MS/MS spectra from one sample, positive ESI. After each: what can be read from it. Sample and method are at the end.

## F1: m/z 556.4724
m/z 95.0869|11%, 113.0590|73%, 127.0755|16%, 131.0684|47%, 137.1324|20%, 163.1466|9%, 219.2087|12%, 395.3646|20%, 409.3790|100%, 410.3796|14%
Ranked ion formulas (unconfirmed): C36H62NO3+, score 0.71. Top candidate: [M+H]+ of C36H61NO3. Under C36H62NO3+: fragments: 409.3790 C30H49+, 395.3646 C29H47+, 219.2087 C16H27+, 137.1324 C10H17+, 131.0684 C6H11O3+, 127.0755 C7H11O2+, 113.0590 C6H9O2+, 95.0869 C7H11+. Eluted at 18.1 min.

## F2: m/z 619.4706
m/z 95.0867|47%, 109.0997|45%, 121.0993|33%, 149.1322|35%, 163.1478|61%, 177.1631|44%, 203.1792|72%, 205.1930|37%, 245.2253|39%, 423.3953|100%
C39H64NaO4+; most likely C39H64O4 as [M+Na]+. No structure assigned. Likely class: Prenol lipids. This ion alone may not settle the call. Eluted at 19.1 min.
Peak assignments: 95.0867 C7H11+

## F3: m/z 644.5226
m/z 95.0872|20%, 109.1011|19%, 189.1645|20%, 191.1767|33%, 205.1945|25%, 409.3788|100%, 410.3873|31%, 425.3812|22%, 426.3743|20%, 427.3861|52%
Best ion formula, uncertain: C40H70NO5+. Eluted at 18.0 min.
Peak assignments: 95.0872 C7H11+; 109.1011 C8H13+; 205.1945 C15H25+; 409.3788 C30H49+; 425.3812 C30H49O+; 426.3743 C29H48NO+

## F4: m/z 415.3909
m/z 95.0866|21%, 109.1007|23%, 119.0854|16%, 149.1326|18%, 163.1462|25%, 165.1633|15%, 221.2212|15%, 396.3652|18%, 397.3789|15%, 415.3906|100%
Best ion formula, uncertain: C29H51O+. Eluted at 18.4 min.
Peak assignments: 95.0866 C7H11+; 109.1007 C8H13+; 119.0854 C9H11+; 165.1633 C12H21+; 397.3789 C29H49+ (loss of H2O); 415.3906 C29H51O+ (precursor)

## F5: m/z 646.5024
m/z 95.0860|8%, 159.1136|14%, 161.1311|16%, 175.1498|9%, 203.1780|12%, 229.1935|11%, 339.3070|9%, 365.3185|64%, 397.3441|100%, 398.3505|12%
Small ions: 95.0860 C7H11+. Eluted at 18.1 min.

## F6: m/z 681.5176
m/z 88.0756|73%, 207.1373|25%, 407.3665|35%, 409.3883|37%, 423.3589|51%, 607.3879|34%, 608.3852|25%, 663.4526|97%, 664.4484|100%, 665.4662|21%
The ion is C42H69N2O5+. This ion alone may not settle the call. Some main peaks are unassigned, so the spectrum may be mixed. Eluted at 18.1 min.

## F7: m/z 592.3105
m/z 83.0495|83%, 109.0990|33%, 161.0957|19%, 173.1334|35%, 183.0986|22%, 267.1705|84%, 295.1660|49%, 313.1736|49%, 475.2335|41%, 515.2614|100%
Best ion formula, uncertain: C31H46NO10+. Eluted at 19.2 min.
Peak assignments: 83.0495 C5H7O+; 161.0957 C11H13O+; 173.1334 C13H17+; 295.1660 C20H23O2+; 475.2335 C26H35O8+; 515.2614 C29H39O8+ (loss of C2H7NO2)

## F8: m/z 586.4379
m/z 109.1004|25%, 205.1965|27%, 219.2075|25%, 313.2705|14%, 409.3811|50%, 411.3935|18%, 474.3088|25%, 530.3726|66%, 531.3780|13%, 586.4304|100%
Losses from the precursor: C4H8 to 530.3726. Eluted at 18.3 min.

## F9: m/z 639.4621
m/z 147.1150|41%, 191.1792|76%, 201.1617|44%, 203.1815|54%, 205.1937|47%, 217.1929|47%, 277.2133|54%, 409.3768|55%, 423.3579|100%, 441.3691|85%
Best ion formula, uncertain: C40H63O6+. Eluted at 18.0 min.
Peak assignments: 147.1150 C11H15+; 201.1617 C15H21+; 205.1937 C15H25+; 217.1929 C16H25+; 277.2133 C18H29O2+; 423.3579 C30H47O+; 441.3691 C30H49O2+

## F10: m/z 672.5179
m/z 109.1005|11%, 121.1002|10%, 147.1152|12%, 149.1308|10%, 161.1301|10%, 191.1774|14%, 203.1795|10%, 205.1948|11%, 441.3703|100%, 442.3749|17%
C41H70NO6+; most likely C41H66O6 as [M+NH4]+. No structure assigned. Likely class: Prenol lipids. Eluted at 17.9 min.
Peak assignments: 109.1005 C8H13+; 147.1152 C11H15+; 205.1948 C15H25+; 441.3703 C30H49O2+

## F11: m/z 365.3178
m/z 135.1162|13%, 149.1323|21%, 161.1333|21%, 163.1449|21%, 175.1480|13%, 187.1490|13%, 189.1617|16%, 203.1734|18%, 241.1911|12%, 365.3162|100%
Best ion formula, uncertain: C27H41+. This ion alone may not settle the call. Eluted at 18.0 min.
Peak assignments: 175.1480 C13H19+; 187.1490 C14H19+; 365.3162 C27H41+ (precursor)

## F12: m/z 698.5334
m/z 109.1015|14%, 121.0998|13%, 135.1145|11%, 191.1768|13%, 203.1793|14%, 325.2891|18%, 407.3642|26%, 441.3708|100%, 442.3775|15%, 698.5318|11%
Small ions: 109.1015 C8H13+. Eluted at 17.8 min.

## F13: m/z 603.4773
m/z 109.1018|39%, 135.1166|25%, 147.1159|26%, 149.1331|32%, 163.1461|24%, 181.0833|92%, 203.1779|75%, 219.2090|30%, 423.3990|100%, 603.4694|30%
Small ions: 109.1018 C8H13+. Eluted at 19.6 min.

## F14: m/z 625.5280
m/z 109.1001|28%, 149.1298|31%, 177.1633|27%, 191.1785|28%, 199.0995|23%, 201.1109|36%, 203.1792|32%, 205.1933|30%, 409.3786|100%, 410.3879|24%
Best ion formula, uncertain: C40H69N2O3+. This ion alone may not settle the call. Eluted at 18.9 min.
Peak assignments: 109.1001 C8H13+; 177.1633 C13H21+; 205.1933 C15H25+

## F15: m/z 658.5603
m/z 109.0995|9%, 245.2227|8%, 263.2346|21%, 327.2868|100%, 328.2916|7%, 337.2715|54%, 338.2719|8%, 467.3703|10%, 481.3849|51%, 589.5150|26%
Best ion formula, uncertain: C38H76NO7+. Eluted at 18.0 min.
Peak assignments: 109.0995 C8H13+; 263.2346 C18H31O+; 327.2868 C20H39O3+; 337.2715 C21H37O3+

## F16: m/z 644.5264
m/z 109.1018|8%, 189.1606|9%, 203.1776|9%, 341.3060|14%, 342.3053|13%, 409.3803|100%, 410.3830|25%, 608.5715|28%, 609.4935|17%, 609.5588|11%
Best ion formula, uncertain: C40H70NO5+. Eluted at 19.2 min.
Peak assignments: 109.1018 C8H13+; 341.3060 C21H41O3+; 409.3803 C30H49+; 609.4935 C40H65O4+ (loss of H2O + NH3)

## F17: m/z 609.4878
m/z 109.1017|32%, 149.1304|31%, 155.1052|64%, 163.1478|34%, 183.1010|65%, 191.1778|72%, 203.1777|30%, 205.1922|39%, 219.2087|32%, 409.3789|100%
Best ion formula, uncertain: C40H65O4+. Eluted at 18.1 min.
Peak assignments: 109.1017 C8H13+; 155.1052 C9H15O2+; 183.1010 C10H15O3+; 219.2087 C16H27+; 409.3789 C30H49+

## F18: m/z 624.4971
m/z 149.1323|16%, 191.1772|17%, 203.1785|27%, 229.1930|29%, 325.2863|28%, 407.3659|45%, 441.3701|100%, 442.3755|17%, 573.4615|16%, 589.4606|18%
C40H66NO4+; most likely C40H62O4 as [M+NH4]+. No structure assigned. Eluted at 17.8 min.
Peak assignments: 229.1930 C17H25+; 325.2863 C24H37+; 407.3659 C30H47+; 441.3701 C30H49O2+; 589.4606 C40H61O3+ (loss of H2O + NH3)

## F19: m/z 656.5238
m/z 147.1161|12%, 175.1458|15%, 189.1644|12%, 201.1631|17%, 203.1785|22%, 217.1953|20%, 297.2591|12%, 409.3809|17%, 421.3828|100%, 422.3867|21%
Best ion formula, uncertain: C41H70NO5+. Eluted at 18.6 min.
Possible structures (probability): C=C(CO)C1CCC2(C(=O)NCCCCCCCCCCC(=O)O)CCC3(C)C(CCC4C5(C)CCC(O)C(C)(C)C5CCC43C)C12 as [M+H]+: 0.19; C=C(C)C1CCC2(C(=O)NCCCCCCCCCCC(=O)O)CCC3(C)C(CCC4C5(C)CC(O)C(O)C(C)(C)C5CCC43C)C12 as [M+H]+: 0.12; C=C(C)C1CCC2(CCCC(C)=O)CCC3(C)C(CCC4C5(C)CCC(OC(=O)CC(C)(C)CC(=O)O)C(C)(C)C5CCC43C)C12 as [M+NH4]+: 0.03; none of these: 0.66
Peak assignments: 147.1161 C11H15+; 175.1458 C13H19+; 201.1631 C15H21+; 217.1953 C16H25+; 297.2591 C22H33+; 409.3809 C30H49+; 421.3828 C31H49+

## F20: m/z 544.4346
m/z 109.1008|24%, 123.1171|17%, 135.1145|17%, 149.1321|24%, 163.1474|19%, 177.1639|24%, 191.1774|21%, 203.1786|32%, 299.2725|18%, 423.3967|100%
C34H58NO4+; most likely C34H54O4 as [M+NH4]+. No structure assigned. Eluted at 18.5 min.
Peak assignments: 109.1008 C8H13+; 177.1639 C13H21+; 299.2725 C22H35+; 423.3967 C31H51+

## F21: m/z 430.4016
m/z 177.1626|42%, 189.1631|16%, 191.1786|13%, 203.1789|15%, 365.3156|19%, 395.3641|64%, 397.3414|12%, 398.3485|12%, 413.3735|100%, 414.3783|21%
C29H52NO+; most likely C29H48O as [M+NH4]+. No structure assigned. Eluted at 18.1 min.
Peak assignments: 177.1626 C13H21+; 395.3641 C29H47+ (loss of H2O + NH3); 413.3735 C29H49O+ (loss of NH3)

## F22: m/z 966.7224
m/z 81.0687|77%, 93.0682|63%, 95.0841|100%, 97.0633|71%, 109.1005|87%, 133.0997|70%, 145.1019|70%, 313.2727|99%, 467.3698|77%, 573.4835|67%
Unassigned. Eluted at 18.1 min.

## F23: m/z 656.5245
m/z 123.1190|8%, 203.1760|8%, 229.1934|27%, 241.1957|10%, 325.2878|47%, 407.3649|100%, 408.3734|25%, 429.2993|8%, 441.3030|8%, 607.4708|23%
Best ion formula, uncertain: C41H70NO5+. Eluted at 19.4 min.
Possible structures (probability): C=C(CO)C1CCC2(C(=O)NCCCCCCCCCCC(=O)O)CCC3(C)C(CCC4C5(C)CCC(O)C(C)(C)C5CCC43C)C12 as [M+H]+: 0.14; C=C(C)C1CCC2(C(=O)NCCCCCCCCCCC(=O)O)CCC3(C)C(CCC4C5(C)CC(O)C(O)C(C)(C)C5CCC43C)C12 as [M+H]+: 0.06; C=C(C)C1CCC2(CCCC(C)=O)CCC3(C)C(CCC4C5(C)CCC(OC(=O)CC(C)(C)CC(=O)O)C(C)(C)C5CCC43C)C12 as [M+NH4]+: 0.03; none of these: 0.77
Peak assignments: 229.1934 C17H25+; 241.1957 C18H25+; 325.2878 C24H37+; 407.3649 C30H47+; 429.2993 C27H41O4+; 441.3030 C28H41O4+; 607.4708 C40H63O4+ (loss of CH7NO)

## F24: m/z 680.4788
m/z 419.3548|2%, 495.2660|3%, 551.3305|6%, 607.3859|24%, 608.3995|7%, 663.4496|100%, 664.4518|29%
Likely Tris(2,4-di-tert-butylphenyl)phosphate, CC(C)(C)c1ccc(OP(=O)(Oc2ccc(C(C)(C)C)cc2C(C)(C)C)Oc2ccc(C(C)(C)C)cc2C(C)(C)C)c(C(C)(C)C)c1 (C42H63O4P, [M+NH4]+). A better scan would help confirm this. Eluted at 19.6 min.
Possible structures for C42H63O4P [M+NH4]+ (probability): Tris(2,4-di-tert-butylphenyl)phosphate, CC(C)(C)c1ccc(OP(=O)(Oc2ccc(C(C)(C)C)cc2C(C)(C)C)Oc2ccc(C(C)(C)C)cc2C(C)(C)C)c(C(C)(C)C)c1: 0.71; none of these: 0.29
Peak assignments: 551.3305 C34H48O4P+; 607.3859 C38H56O4P+ (loss of C4H11N); 663.4496 C42H64O4P+ (loss of NH3)

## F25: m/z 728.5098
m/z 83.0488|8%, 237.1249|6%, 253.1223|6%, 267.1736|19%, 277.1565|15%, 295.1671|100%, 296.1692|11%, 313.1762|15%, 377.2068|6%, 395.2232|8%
Ranked ion formulas (unconfirmed): C43H70NO8+, score 0.25. Eluted at 17.8 min.

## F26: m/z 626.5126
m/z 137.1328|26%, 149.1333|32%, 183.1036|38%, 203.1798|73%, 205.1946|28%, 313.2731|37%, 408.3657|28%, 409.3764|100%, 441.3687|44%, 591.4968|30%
Small ions: 137.1328 C10H17+. Eluted at 18.1 min.

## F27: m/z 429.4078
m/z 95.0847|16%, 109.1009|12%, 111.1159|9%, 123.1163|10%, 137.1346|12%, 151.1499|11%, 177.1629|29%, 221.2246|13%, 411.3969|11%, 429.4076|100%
C30H53O+; most likely C30H52O as [M+H]+. No structure assigned. Eluted at 19.0 min.
Possible structures for C30H52O [M+H]+ (probability): Cycloartanol, CC(C)CCCC(C)C1CCC2(C)C3CCC4C(C)(C)C(O)CCC45CC35CCC12C: 0.08; CC(C)C(C)CCC(C)C1CCC2(C)C3=CCC4C(C)C(O)CCC4(C)C3CCC12C: 0.04; CC(C)CCCC(C)C1CCC2(C)C3CCC4C(C)(CCC(O)C4(C)C)C3=CCC12C: 0.03; none of these: 0.85
Peak assignments: 95.0847 C7H11+; 109.1009 C8H13+; 111.1159 C8H15+; 177.1629 C13H21+; 221.2246 C16H29+; 411.3969 C30H51+ (loss of H2O); 429.4076 C30H53O+ (precursor)

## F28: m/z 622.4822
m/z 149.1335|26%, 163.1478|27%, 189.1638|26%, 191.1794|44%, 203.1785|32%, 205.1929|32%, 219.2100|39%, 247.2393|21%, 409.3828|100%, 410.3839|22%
Best ion formula, uncertain: C40H64NO4+. Eluted at 18.8 min.
Peak assignments: 205.1929 C15H25+; 219.2100 C16H27+; 247.2393 C18H31+; 409.3828 C30H49+

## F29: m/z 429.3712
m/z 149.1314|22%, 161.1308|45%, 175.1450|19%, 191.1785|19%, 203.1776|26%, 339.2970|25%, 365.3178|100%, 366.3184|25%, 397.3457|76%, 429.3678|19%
Best ion formula, uncertain: C29H49O2+. Eluted at 18.1 min.
Peak assignments: 365.3178 C27H41+ (loss of C2H8O2); 397.3457 C28H45O+ (loss of CH4O); 429.3678 C29H49O2+ (precursor)

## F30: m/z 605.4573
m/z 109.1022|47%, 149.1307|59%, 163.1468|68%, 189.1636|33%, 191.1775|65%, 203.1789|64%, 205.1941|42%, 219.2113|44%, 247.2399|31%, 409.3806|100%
Best ion formula, uncertain: C40H61O4+. Eluted at 18.8 min.
Peak assignments: 109.1022 C8H13+; 205.1941 C15H25+; 219.2113 C16H27+; 247.2399 C18H31+; 409.3806 C30H49+

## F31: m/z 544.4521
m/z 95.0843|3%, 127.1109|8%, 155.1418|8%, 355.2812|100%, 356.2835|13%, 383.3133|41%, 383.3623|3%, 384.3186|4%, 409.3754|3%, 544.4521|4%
C31H62NO6+; most likely C31H58O6 as [M+NH4]+. No structure assigned. A better scan would help confirm this. Eluted at 18.2 min.
Peak assignments: 127.1109 C8H15O+; 155.1418 C10H19O+; 355.2812 C21H39O4+; 383.3133 C23H43O4+; 544.4521 C31H62NO6+ (precursor)

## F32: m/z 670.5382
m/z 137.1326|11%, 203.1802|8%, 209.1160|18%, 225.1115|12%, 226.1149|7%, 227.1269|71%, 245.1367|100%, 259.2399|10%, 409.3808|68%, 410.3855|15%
Ranked ion formulas (unconfirmed): C42H72NO5+, score 0.58. Top candidate: [M+NH4]+ of C42H68O5. Under C42H72NO5+: fragment formulas: 409.3808 C30H49+, 259.2399 C19H31+, 245.1367 C12H21O5+, 227.1269 C12H19O4+, 225.1115 C12H17O4+, 209.1160 C12H17O3+, 137.1326 C10H17+. Eluted at 18.1 min.

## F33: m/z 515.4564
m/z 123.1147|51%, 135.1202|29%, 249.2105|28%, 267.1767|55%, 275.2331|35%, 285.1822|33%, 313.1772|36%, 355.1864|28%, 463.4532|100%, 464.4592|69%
The ion is C33H59N2O2+. This ion alone may not settle the call. Some main peaks are unassigned, so the spectrum may be mixed. Eluted at 18.6 min.

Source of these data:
Source given for the study: eudicotyledons
Mass spectrometer: Maxis II q-TOF
Preparation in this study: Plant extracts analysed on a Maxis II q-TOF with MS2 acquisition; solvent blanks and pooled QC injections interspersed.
Data set: Various plant parts
